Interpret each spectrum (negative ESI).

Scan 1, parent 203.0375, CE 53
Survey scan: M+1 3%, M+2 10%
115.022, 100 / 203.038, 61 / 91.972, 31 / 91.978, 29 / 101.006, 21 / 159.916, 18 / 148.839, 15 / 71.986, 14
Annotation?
Formula candidates: C8H11O4S- 0.56. The first would be C8H12O4S as [M-H]-. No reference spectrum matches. tR 6.8 min.

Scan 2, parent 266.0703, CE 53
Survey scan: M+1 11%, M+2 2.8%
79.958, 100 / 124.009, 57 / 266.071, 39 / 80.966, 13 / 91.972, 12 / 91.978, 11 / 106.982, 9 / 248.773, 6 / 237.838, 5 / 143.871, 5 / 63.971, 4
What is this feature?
Reads as calcium adduct ion (CaC11H16NO4-). (p = 0.51). tR 6.8 min.

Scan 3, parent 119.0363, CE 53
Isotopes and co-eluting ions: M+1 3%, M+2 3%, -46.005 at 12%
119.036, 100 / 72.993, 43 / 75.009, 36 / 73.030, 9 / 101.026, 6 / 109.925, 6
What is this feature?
Mass differences fit H2O to 101.026. No formula scored well. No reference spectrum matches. tR 6.8 min.

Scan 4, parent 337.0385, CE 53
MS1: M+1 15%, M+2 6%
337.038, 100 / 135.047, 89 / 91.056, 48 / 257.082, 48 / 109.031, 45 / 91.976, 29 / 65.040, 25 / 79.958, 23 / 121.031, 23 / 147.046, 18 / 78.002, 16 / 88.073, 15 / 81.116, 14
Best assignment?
Mass differences fit SO3 to 257.082. No formula scored well. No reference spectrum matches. tR 6.6 min.

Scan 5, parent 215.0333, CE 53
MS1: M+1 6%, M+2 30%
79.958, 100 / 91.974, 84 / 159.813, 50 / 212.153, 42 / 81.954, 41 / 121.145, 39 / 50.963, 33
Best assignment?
Likely inorganic or metal-containing ion. (p = 0.65). tR 6.6 min.

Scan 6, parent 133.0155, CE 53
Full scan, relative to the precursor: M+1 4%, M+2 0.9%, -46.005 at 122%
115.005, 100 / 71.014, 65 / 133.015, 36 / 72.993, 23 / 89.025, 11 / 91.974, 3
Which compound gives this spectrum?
Mass differences fit H2O to 115.005, CO2 to 89.025. No formula scored well. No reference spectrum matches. tR 6.6 min.

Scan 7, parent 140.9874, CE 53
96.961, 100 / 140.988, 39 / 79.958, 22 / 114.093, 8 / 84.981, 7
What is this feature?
Tentative composition C2H7O3P2-. (p = 0.51). tR 6.8 min.

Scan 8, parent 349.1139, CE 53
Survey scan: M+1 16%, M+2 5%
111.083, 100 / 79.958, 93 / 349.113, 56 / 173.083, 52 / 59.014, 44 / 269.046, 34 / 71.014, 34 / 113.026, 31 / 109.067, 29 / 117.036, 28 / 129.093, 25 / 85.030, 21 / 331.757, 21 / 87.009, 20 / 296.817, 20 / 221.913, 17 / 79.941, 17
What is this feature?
Mass differences fit C6H8O6 to 173.083. Tentative composition C14H21O10-. (p = 0.65). tR 6.6 min.
Chance of each structure for C14H22O10 [M-H]-: O=C(O)CCCCCCC(=O)OC1OC(C(=O)O)C(O)C(O)C1O (in silico) 0.13; none of these 0.87

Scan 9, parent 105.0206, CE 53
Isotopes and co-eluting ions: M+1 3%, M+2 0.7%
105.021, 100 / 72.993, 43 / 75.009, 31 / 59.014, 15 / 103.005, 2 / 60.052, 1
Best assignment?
No formula scored well. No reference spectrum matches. tR 6.8 min.

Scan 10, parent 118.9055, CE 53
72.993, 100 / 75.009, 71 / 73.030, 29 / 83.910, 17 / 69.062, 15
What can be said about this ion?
No formula scored well. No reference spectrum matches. The spectrum may be mixed. tR 6.8 min.

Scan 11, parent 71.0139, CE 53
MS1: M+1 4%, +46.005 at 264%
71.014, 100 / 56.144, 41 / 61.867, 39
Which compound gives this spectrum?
Tentative composition C3H3O2-. Another ion of the same compound would help confirm this. tR 6.5 min.

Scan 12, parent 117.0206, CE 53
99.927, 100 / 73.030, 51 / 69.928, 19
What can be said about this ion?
Likely inorganic or metal-containing ion. (p = 0.80) The spectrum may be mixed. tR 6.5 min.

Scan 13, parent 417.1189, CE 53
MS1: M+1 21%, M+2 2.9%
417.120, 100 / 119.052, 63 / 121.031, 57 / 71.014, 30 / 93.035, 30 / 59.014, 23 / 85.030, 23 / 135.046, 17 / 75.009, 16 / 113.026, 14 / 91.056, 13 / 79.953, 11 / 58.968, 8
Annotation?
Tentative composition C21H21O9-. (p = 0.57). tR 6.5 min.
Chance of each structure for C21H22O9 [M-H]-: Equol 7-O-glucuronide, O=C(O)C1OC(Oc2ccc3c(c2)OCC(c2ccc(O)cc2)C3)C(O)C(O)C1O 0.24; none of these 0.76

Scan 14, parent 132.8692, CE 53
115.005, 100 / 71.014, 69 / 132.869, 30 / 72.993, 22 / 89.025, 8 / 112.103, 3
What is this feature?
No formula scored well. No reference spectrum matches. The spectrum may be mixed. tR 6.7 min.

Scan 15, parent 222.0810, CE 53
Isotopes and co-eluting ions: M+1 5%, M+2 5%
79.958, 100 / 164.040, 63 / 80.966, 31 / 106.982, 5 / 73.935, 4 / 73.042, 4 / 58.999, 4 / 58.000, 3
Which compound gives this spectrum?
Reads as calcium adduct ion (CaC10H16NO2-). (p = 0.73). tR 6.7 min.

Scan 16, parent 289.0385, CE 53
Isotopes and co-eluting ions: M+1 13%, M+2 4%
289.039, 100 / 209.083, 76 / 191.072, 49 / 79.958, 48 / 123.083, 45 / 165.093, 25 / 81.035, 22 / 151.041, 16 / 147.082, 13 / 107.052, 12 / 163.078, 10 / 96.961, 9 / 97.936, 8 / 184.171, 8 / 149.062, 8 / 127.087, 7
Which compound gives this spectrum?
Mass differences fit SO3 to 209.083. Likely formula C11H14O7S ([M-H]-, ion C11H13O7S-). (p = 0.80). tR 6.6 min.

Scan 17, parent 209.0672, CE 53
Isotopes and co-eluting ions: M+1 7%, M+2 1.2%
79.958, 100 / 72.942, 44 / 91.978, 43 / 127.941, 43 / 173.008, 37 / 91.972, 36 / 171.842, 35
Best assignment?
Tentative composition C7H13O7-. Another ion of the same compound would help confirm this. Much of the strong signal is not assigned to this ion. tR 6.6 min.

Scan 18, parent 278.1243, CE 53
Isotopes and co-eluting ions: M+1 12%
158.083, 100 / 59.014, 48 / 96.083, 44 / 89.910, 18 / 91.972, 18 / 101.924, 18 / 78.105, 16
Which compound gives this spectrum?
Tentative composition C11H20NO7-. A better scan would help confirm this. (p = 0.73). tR 6.8 min.

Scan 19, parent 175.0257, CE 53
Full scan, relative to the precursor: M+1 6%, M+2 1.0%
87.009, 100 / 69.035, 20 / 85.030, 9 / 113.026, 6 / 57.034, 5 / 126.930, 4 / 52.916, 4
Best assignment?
Possibly a dimer of the ion at 87.009. No formula scored well. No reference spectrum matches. tR 6.7 min.

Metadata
Sample origin: Rattus norvegicus
Acquired on: Thermo Q Exactive Orbitrap
Study design: Untargeted serum metabolomics of rats tested the effect of chronic social isolation, a depression model, and of chronic fluoxetine treatment. Group-housed control and isolated rats received fluoxetine or saline vehicle for 3 weeks.
This injection: time: 3 weeks treatment; dose: 15 mg/kg/day; treatment: fluoxetine; material: serum; health: control (group housed)
Dataset: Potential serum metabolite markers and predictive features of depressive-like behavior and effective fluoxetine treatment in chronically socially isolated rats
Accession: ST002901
